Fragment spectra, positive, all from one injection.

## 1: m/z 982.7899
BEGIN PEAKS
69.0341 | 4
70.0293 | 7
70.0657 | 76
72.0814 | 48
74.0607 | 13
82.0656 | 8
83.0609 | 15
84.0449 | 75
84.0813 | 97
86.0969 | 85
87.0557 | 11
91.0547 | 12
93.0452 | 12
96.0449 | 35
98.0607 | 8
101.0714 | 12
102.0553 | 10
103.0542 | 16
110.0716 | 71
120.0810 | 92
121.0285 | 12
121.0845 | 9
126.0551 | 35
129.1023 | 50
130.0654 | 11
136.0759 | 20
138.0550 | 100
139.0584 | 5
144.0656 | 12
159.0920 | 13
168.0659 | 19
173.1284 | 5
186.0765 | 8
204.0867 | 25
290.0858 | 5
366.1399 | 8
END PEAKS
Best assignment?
Small ions: 168.0659 C8H10NO3+, 159.0920 C10H11N2+, 144.0656 C6H10NO3+, 136.0759 C8H10NO+, 130.0654 C9H8N+, 120.0810 C8H10N+, 110.0716 C5H8N3+, 103.0542 C8H7+, 102.0553 C4H8NO2+, 101.0714 C4H9N2O+, 98.0607 C5H8NO+, 96.0449 C5H6NO+, 93.0452 C5H5N2+, 91.0547 C7H7+, 87.0557 C3H7N2O+, 86.0969 C5H12N+, 84.0813 C5H10N+, 84.0449 C4H6NO+, 83.0609 C4H7N2+, 82.0656 C5H8N+, 74.0607 C3H8NO+, 72.0814 C4H10N+, 70.0657 C4H8N+, 70.0293 C3H4NO+. Often a marker: 136.0759 (tyrosine immonium), 120.0810 (phenylalanine immonium), 110.0716 (histidine immonium); isomers are possible. Formula: undetermined. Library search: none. It comes off at 5.2 min.

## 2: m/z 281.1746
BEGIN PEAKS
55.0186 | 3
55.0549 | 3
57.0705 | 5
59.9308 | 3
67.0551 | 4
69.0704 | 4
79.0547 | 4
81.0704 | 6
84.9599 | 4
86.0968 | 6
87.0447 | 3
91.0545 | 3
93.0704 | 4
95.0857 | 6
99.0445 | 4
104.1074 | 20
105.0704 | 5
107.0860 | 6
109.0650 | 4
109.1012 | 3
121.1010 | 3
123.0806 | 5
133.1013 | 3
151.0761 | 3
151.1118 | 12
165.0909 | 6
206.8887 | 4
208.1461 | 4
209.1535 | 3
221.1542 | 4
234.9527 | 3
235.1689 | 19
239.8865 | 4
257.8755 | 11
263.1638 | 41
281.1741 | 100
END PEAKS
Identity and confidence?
Precursor loses H2O to 263.1638, CH2O2 to 235.1689. Small ions: 151.0761 C9H11O2+, 133.1013 C10H13+, 121.1010 C9H13+, 109.1012 C8H13+, 109.0650 C7H9O+, 107.0860 C8H11+, 105.0704 C8H9+, 104.1074 C5H14NO+, 99.0445 C5H7O2+, 95.0857 C7H11+, 93.0704 C7H9+, 91.0545 C7H7+, 87.0447 C4H7O2+, 86.0968 C5H12N+, 81.0704 C6H9+, 79.0547 C6H7+, 69.0704 C5H9+, 67.0551 C5H7+, 57.0705 C4H9+, 55.0549 C4H7+, 55.0186 C3H3O+. Often a marker: 104.1074 (choline); isomers are possible. Formula: undetermined. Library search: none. It comes off at 5.5 min.

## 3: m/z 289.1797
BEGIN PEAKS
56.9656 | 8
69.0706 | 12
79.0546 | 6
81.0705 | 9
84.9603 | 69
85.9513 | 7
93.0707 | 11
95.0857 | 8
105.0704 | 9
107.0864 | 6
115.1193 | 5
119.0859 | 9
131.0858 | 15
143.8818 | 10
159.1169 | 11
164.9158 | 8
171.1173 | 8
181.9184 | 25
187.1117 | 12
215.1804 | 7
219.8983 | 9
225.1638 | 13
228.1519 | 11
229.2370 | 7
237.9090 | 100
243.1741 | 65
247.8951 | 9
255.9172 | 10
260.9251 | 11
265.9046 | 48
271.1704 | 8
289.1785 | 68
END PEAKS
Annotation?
Precursor loses CH2O2 to 243.1741, CH2O2 + H2O to 225.1638. Small ions: 171.1173 C13H15+, 159.1169 C12H15+, 131.0858 C10H11+, 119.0859 C9H11+, 107.0864 C8H11+, 105.0704 C8H9+, 95.0857 C7H11+, 93.0707 C7H9+, 81.0705 C6H9+, 79.0546 C6H7+, 69.0706 C5H9+. Formula: undetermined. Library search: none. It comes off at 5.2 min.

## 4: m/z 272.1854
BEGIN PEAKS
55.0550 | 8 [C4H7+]
67.0549 | 37 [C5H7+]
69.0705 | 17 [C5H9+]
76.0398 | 60 [C2H6NO2+ (loss of C12H20O2)]
79.0548 | 6 [C6H7+ (loss of C8H19NO4)]
81.0704 | 84 [C6H9+ (loss of C8H17NO4)]
83.0861 | 5 [C6H11+ (loss of C8H15NO4)]
91.0546 | 5 [C7H7+ (loss of C7H19NO4)]
93.0703 | 5 [C7H9+ (loss of C7H17NO4)]
95.0859 | 100 [C7H11+ (loss of C7H15NO4)]
105.0701 | 6 [C8H9+ (loss of C6H17NO4)]
109.1012 | 7 [C8H13+ (loss of C6H13NO4)]
119.0859 | 7 [C9H11+ (loss of C5H15NO4)]
137.1326 | 54 [C10H17+ (loss of C4H9NO4)]
151.1477 | 4 [C11H19+ (loss of C3H7NO4)]
155.1430 | 37 [C10H19O+ (loss of C4H7NO3)]
161.1323 | 14 [C12H17+ (loss of C2H9NO4)]
179.1432 | 17 [C12H19O+ (loss of C2H7NO3)]
208.1694 | 7 [C13H22NO+ (loss of CH2O2 + H2O)]
215.1636 | 7
226.2521 | 5
254.1750 | 29 [C14H24NO3+ (loss of H2O)]
272.1857 | 84 [C14H26NO4+ (precursor)]
END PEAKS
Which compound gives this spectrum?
A weak lead: FA 12:1;O amide of glycine, C14H25NO4, [M+H]+. (p = 0.65). It comes off at 5.3 min.

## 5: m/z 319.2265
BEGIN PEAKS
67.0548 | 16 [C5H7+]
69.0704 | 6 [C5H9+]
75.0697 | 4
81.0706 | 16 [C6H9+]
83.0860 | 5 [C6H11+]
91.0543 | 5 [C7H7+]
93.0701 | 9 [C7H9+]
95.0860 | 16 [C7H11+]
105.0703 | 6 [C8H9+]
107.0857 | 9 [C8H11+]
109.1014 | 25 [C8H13+]
119.0856 | 7 [C9H11+]
123.1169 | 18 [C9H15+ (loss of C11H16O3)]
133.1011 | 19 [C10H13+ (loss of C10H18O3)]
134.9155 | 4
143.0855 | 10 [C11H11+ (loss of C9H20O3)]
145.1015 | 5 [C11H13+ (loss of C9H18O3)]
145.8383 | 5
147.1168 | 24 [C11H15+ (loss of C9H16O3)]
151.1124 | 6 [C10H15O+ (loss of C10H16O2)]
157.1006 | 4
171.1169 | 7 [C13H15+ (loss of C7H16O3)]
173.1319 | 6
193.1216 | 6
199.1478 | 9 [C15H19+ (loss of C5H12O3)]
237.1747 | 4
245.2245 | 5
255.2110 | 36 [C19H27+ (loss of CH2O2 + H2O)]
272.8764 | 5
273.2212 | 72 [C19H29O+ (loss of CH2O2)]
301.2151 | 27
319.2262 | 100 [C20H31O3+ (precursor)]
END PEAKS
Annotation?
Likely formula C20H30O3 ([M+H]+, ion C20H31O3+). Likely class: Prenol lipids. (p = 0.78). It comes off at 5.3 min.
Ranked candidates: Isosteviol, CC12CCC3C(CCC4C(C)(C(=O)O)CCCC34C)(CC1=O)C2 as [M+H]+ (0.12); Steviol, C=C1CC23CCC4C(C)(C(=O)O)CCCC4(C)C2CCC1(O)C3 as [M+H]+ (0.09); C=C1CCC2C(C)(C(=O)O)CCCC2(C)C1CCC(=CCO)CO as [M+H-H2O]+ (0.07); CC(C)C1=CC2(O)CCC3C(C)(C)CCCC34C(=O)OC24CC1 as [M+H]+ (0.05); other (0.67)

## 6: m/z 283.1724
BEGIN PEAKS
55.0550 | 22 [C4H7+]
57.0706 | 7 [C4H9+]
67.0549 | 36 [C5H7+]
69.0705 | 27 [C5H9+]
79.0548 | 75 [C6H7+]
81.0704 | 49 [C6H9+]
83.0497 | 13 [C5H7O+]
83.0861 | 10 [C6H11+]
87.0266 | 7 [C4H7S+ (loss of C12H20O2)]
89.0602 | 8
91.0547 | 26 [C7H7+ (loss of C9H20O2S)]
93.0703 | 100 [C7H9+ (loss of C9H18O2S)]
95.0495 | 9 [C6H7O+ (loss of C10H20OS)]
95.0859 | 25 [C7H11+ (loss of C9H16O2S)]
97.0652 | 8 [C6H9O+ (loss of C10H18OS)]
99.0268 | 6 [C5H7S+ (loss of C11H20O2)]
105.0702 | 15 [C8H9+ (loss of C8H18O2S)]
107.0858 | 49 [C8H11+ (loss of C8H16O2S)]
109.1015 | 12 [C8H13+ (loss of C8H14O2S)]
117.0701 | 6 [C9H9+ (loss of C7H18O2S)]
119.0857 | 11 [C9H11+ (loss of C7H16O2S)]
121.0650 | 10 [C8H9O+ (loss of C8H18OS)]
121.1013 | 32 [C9H13+ (loss of C7H14O2S)]
123.1170 | 8 [C9H15+ (loss of C7H12O2S)]
125.0598 | 9 [C7H9O2+ (loss of C9H18S)]
131.0855 | 7 [C10H11+ (loss of C6H16O2S)]
135.0807 | 10 [C9H11O+ (loss of C7H16OS)]
135.1171 | 7 [C10H15+ (loss of C6H12O2S)]
139.0751 | 11 [C8H11O2+ (loss of C8H16S)]
149.0963 | 6 [C10H13O+ (loss of C6H14OS)]
157.1045 | 7 [C9H17S+ (loss of C7H10O2)]
161.1324 | 11 [C12H17+ (loss of C4H10O2S)]
163.1481 | 65 [C12H19+ (loss of C4H8O2S)]
187.1481 | 9 [C14H19+ (loss of C2H8O2S)]
208.8837 | 7
283.1725 | 64 [C16H27O2S+ (precursor)]
END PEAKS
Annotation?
Best ion formula, uncertain: C16H27O2S+. Another ion of the same compound would help confirm this. (p = 0.87). It comes off at 5.2 min.

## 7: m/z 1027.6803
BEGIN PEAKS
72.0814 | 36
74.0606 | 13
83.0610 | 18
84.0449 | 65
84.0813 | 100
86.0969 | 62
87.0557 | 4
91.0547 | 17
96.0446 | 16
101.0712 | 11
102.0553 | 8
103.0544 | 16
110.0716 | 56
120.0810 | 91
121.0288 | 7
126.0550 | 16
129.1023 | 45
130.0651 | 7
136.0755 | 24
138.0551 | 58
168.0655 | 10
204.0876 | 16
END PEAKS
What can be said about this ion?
Small ions: 130.0651 C9H8N+, 120.0810 C8H10N+, 110.0716 C5H8N3+, 103.0544 C8H7+, 102.0553 C4H8NO2+, 101.0712 C4H9N2O+, 96.0446 C5H6NO+, 91.0547 C7H7+, 86.0969 C5H12N+, 84.0813 C5H10N+, 84.0449 C4H6NO+, 83.0610 C4H7N2+, 74.0606 C3H8NO+, 72.0814 C4H10N+. Often a marker: 120.0810 (phenylalanine immonium), 110.0716 (histidine immonium), 91.0547 (benzyl or tropylium); isomers are possible. Formula: undetermined. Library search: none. It comes off at 5.3 min.

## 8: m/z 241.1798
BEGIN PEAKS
55.0549 | 13 [C4H7+ (loss of C10H18O3)]
57.0705 | 27 [C4H9+ (loss of C10H16O3)]
67.0549 | 23 [C5H7+ (loss of C9H18O3)]
69.0706 | 23 [C5H9+ (loss of C9H16O3)]
71.0614 | 13
71.0861 | 77 [C5H11+ (loss of C9H14O3)]
79.0548 | 38 [C6H7+ (loss of C8H18O3)]
81.0704 | 43 [C6H9+ (loss of C8H16O3)]
83.0862 | 8 [C6H11+ (loss of C8H14O3)]
85.1017 | 30 [C6H13+ (loss of C8H12O3)]
93.0702 | 35 [C7H9+ (loss of C7H16O3)]
95.0858 | 34 [C7H11+ (loss of C7H14O3)]
97.0650 | 9 [C6H9O+ (loss of C8H16O2)]
99.0807 | 75 [C6H11O+ (loss of C8H14O2)]
105.0702 | 7 [C8H9+ (loss of C6H16O3)]
107.0858 | 29 [C8H11+ (loss of C6H14O3)]
109.1015 | 13 [C8H13+ (loss of C6H12O3)]
113.0963 | 32 [C7H13O+ (loss of C7H12O2)]
121.1015 | 34 [C9H13+ (loss of C5H12O3)]
135.0803 | 23
139.1115 | 30 [C9H15O+ (loss of C5H10O2)]
145.1007 | 11 [C11H13+ (loss of C3H12O3)]
149.0964 | 9
177.1633 | 10 [C13H21+ (loss of CH2O2 + H2O)]
187.1486 | 10 [C14H19+ (loss of 3 H2O)]
194.9437 | 10
195.1389 | 11 [C12H19O2+ (loss of C2H6O)]
195.1737 | 8
198.2212 | 9
199.9969 | 27
200.2378 | 12
205.1218 | 12
205.1582 | 44
218.0069 | 13
223.1334 | 10
223.1693 | 100 [C14H23O2+ (loss of H2O)]
END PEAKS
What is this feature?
A weak lead: FA 14:2;O, C14H24O3, [M+H]+. (p = 0.56). It comes off at 4.9 min.

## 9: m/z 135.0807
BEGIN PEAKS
55.0185 | 4 [C3H3O+ (loss of C6H8)]
69.9663 | 29
73.0653 | 4
79.0548 | 9 [C6H7+ (loss of C3H4O)]
91.0547 | 17 [C7H7+ (loss of C2H4O)]
100.1213 | 4
105.0702 | 17 [C8H9+ (loss of CH2O)]
107.0495 | 5 [C7H7O+ (loss of C2H4)]
107.0858 | 100 [C8H11+ (loss of CO)]
109.0651 | 7 [C7H9O+ (loss of C2H2)]
135.0802 | 20 [C9H11O+ (precursor)]
END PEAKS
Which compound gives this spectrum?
Likely formula C9H10O ([M+H]+, ion C9H11O+). (p = 0.85). It comes off at 5.3 min.
Ranked candidates for C9H10O [M+H]+: 3,4-Dimethylbenzaldehyde, Cc1ccc(C=O)cc1C (0.15); 2,4-Dimethylbenzaldehyde, Cc1ccc(C=O)c(C)c1 (0.07); 3,5-Dimethylbenzaldehyde, Cc1cc(C)cc(C=O)c1 (0.04); other (0.74)

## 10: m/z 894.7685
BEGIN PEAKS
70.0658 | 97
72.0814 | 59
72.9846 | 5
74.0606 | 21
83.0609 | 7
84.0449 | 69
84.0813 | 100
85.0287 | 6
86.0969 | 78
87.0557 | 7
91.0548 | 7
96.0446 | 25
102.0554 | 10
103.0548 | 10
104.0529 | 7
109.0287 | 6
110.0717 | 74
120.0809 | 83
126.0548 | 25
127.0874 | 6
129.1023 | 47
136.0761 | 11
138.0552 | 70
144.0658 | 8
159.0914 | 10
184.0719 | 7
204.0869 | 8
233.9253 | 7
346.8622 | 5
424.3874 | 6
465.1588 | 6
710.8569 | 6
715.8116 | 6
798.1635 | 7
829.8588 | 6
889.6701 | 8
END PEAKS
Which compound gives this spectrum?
Small ions: 144.0658 C6H10NO3+, 138.0552 C7H8NO2+, 136.0761 C8H10NO+, 127.0874 C6H11N2O+, 120.0809 C8H10N+, 110.0717 C5H8N3+, 109.0287 C6H5O2+, 103.0548 C8H7+, 102.0554 C4H8NO2+, 96.0446 C5H6NO+, 91.0548 C7H7+, 87.0557 C3H7N2O+, 86.0969 C5H12N+, 85.0287 C4H5O2+, 84.0813 C5H10N+, 84.0449 C4H6NO+, 83.0609 C4H7N2+, 74.0606 C3H8NO+, 72.0814 C4H10N+, 70.0658 C4H8N+. Often a marker: 120.0809 (phenylalanine immonium), 110.0717 (histidine immonium), 84.0813 (lysine or pipecolate immonium); isomers are possible. Formula: undetermined. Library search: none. It comes off at 5.2 min.

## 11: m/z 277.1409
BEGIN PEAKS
57.0707 | 3 [C4H9+]
67.0551 | 3 [C5H7+]
69.0707 | 2 [C5H9+]
72.9378 | 2
83.0861 | 2 [C6H11+ (loss of C8H11NaO4)]
84.9600 | 2
93.0702 | 3 [C7H9+ (loss of C7H13NaO4)]
95.0861 | 3 [C7H11+ (loss of C7H11NaO4)]
105.0700 | 2 [C8H9+ (loss of C6H13NaO4)]
109.0654 | 3 [C7H9O+ (loss of C7H13NaO3)]
109.1009 | 2 [C8H13+ (loss of C6H9NaO4)]
121.1016 | 5 [C9H13+ (loss of C5H9NaO4)]
123.0802 | 8 [C8H11O+ (loss of C6H11NaO3)]
164.0576 | 2
180.8877 | 2
231.1733 | 2
253.8805 | 2
255.2037 | 2
259.1309 | 18 [C14H20NaO3+ (loss of H2O)]
277.1410 | 100 [C14H22NaO4+ (precursor)]
END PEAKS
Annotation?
Best ion formula, uncertain: C14H22NaO4+. (p = 0.76). It comes off at 5.2 min.

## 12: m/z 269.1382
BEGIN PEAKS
57.0706 | 10 [C4H9+]
60.0451 | 10
67.0548 | 6 [C5H7+]
71.0862 | 8 [C5H11+ (loss of C9H10O5)]
79.0545 | 4 [C6H7+ (loss of C8H14O5)]
81.0704 | 10 [C6H9+ (loss of C8H12O5)]
83.0495 | 6 [C5H7O+ (loss of C9H14O4)]
93.0705 | 10 [C7H9+ (loss of C7H12O5)]
95.0859 | 18 [C7H11+ (loss of C7H10O5)]
107.0859 | 9 [C8H11+ (loss of C6H10O5)]
109.1020 | 8 [C8H13+ (loss of C6H8O5)]
121.1013 | 6 [C9H13+ (loss of C5H8O5)]
135.0440 | 8 [C8H7O2+ (loss of C6H14O3)]
135.1168 | 6 [C10H15+ (loss of C4H6O5)]
153.0542 | 17 [C8H9O3+ (loss of C6H12O2)]
209.1171 | 97 [C12H17O3+ (loss of C2H4O2)]
222.9029 | 7
228.2322 | 100
251.1273 | 17 [C14H19O4+ (loss of H2O)]
251.2000 | 8
254.3132 | 5
END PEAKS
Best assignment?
Best ion formula, uncertain: C14H21O5+. (p = 0.66). It comes off at 5.0 min.
Ranked candidates for C14H20O5 [M+H]+: CCCCCc1oc(CCC(=O)O)c(C(=O)O)c1C (0.13); Ficipyrone B, CCCCCCC1OC(=O)C2C(OC)=CC(=O)OC12 (0.04); other (0.83)

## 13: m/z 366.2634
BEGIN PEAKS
60.0815 | 12 [C3H10N+]
67.0549 | 9 [C5H7+]
79.0548 | 6 [C6H7+]
81.0705 | 9 [C6H9+]
85.0289 | 100 [C4H5O2+]
93.0703 | 7 [C7H9+]
95.0860 | 9 [C7H11+]
107.0859 | 6 [C8H11+]
126.0528 | 7
138.0552 | 11 [C7H8NO2+]
241.2354 | 6
308.2739 | 5
366.2633 | 68 [C21H36NO4+ (precursor)]
END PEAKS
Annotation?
A weak lead: CAR 14:3, C21H35NO4, [M+H]+. (p = 0.67). It comes off at 5.3 min.

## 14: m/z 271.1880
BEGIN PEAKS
55.0548 | 3 [C4H7+]
57.0708 | 3 [C4H9+]
59.9141 | 2
67.0549 | 4 [C5H7+]
69.0706 | 5 [C5H9+]
71.0861 | 2 [C5H11+]
81.0702 | 9 [C6H9+ (loss of C7H19NaO4)]
83.0861 | 5 [C6H11+ (loss of C7H17NaO4)]
95.0860 | 11 [C7H11+ (loss of C6H17NaO4)]
105.0702 | 3 [C8H9+ (loss of C5H19NaO4)]
107.0858 | 3 [C8H11+ (loss of C5H17NaO4)]
109.1015 | 4 [C8H13+ (loss of C5H15NaO4)]
133.1011 | 4 [C10H13+ (loss of C3H15NaO4)]
153.9931 | 2
200.0223 | 3
224.8991 | 3
247.8708 | 3
271.1875 | 100 [C13H28NaO4+ (precursor)]
END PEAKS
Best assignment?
Likely formula C13H28O4 ([M+Na]+, ion C13H28NaO4+). Another ion of the same compound would help confirm this. (p = 0.79). It comes off at 5.3 min.

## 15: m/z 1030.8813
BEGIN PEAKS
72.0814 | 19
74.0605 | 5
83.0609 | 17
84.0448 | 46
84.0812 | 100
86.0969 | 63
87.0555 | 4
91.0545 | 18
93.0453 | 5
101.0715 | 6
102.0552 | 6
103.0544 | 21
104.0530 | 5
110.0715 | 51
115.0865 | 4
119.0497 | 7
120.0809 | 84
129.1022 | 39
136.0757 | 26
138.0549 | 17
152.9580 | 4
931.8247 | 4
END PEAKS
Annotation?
Small ions: 120.0809 C8H10N+, 110.0715 C5H8N3+, 103.0544 C8H7+, 102.0552 C4H8NO2+, 101.0715 C4H9N2O+, 91.0545 C7H7+, 86.0969 C5H12N+, 84.0812 C5H10N+, 84.0448 C4H6NO+, 83.0609 C4H7N2+, 72.0814 C4H10N+. Often a marker: 120.0809 (phenylalanine immonium), 110.0715 (histidine immonium), 91.0545 (benzyl or tropylium); isomers are possible. Formula: undetermined. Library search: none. It comes off at 5.0 min.

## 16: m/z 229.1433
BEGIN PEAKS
55.0550 | 5 [C4H7+ (loss of C8H14O4)]
55.9352 | 8
57.0707 | 18 [C4H9+ (loss of C8H12O4)]
60.0451 | 62
61.0485 | 5
67.0547 | 9 [C5H7+ (loss of C7H14O4)]
69.0703 | 7 [C5H9+ (loss of C7H12O4)]
71.0861 | 8 [C5H11+ (loss of C7H10O4)]
81.0703 | 20 [C6H9+ (loss of C6H12O4)]
83.0498 | 20 [C5H7O+ (loss of C7H14O3)]
90.9480 | 7
93.0703 | 11 [C7H9+ (loss of C5H12O4)]
95.0859 | 6 [C7H11+ (loss of C5H10O4)]
105.0704 | 43 [C8H9+ (loss of C4H12O4)]
107.0855 | 10 [C8H11+ (loss of C4H10O4)]
109.0652 | 5 [C7H9O+ (loss of C5H12O3)]
113.9638 | 7
115.9638 | 6
119.0855 | 12 [C9H11+ (loss of C3H10O4)]
121.1014 | 22 [C9H13+ (loss of C3H8O4)]
123.1169 | 8 [C9H15+ (loss of C3H6O4)]
133.9743 | 7
147.1168 | 100 [C11H15+ (loss of CH6O4)]
149.0954 | 6
163.9406 | 7
164.9403 | 5
165.1269 | 83 [C11H17O+ (loss of CH2O2 + H2O)]
173.9922 | 5
175.1116 | 7 [C12H15O+ (loss of 3 H2O)]
187.9599 | 6
193.1222 | 77 [C12H17O2+ (loss of 2 H2O)]
229.1433 | 75 [C12H21O4+ (precursor)]
END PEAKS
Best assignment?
A weak lead: FA 12:2;O2, C12H20O4, [M+H]+. (p = 0.54). It comes off at 4.7 min.

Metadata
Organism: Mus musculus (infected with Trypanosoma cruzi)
MS platform: Q Exactive
Extract: methanol (100%)
Material: blood plasma
Health: acute Chagas disease
Treatment: carnitine
Latitude and longitude as deposited: 35.19 N, 97.44 W
Method: polar C18, positive mode, Q Exactive
Study: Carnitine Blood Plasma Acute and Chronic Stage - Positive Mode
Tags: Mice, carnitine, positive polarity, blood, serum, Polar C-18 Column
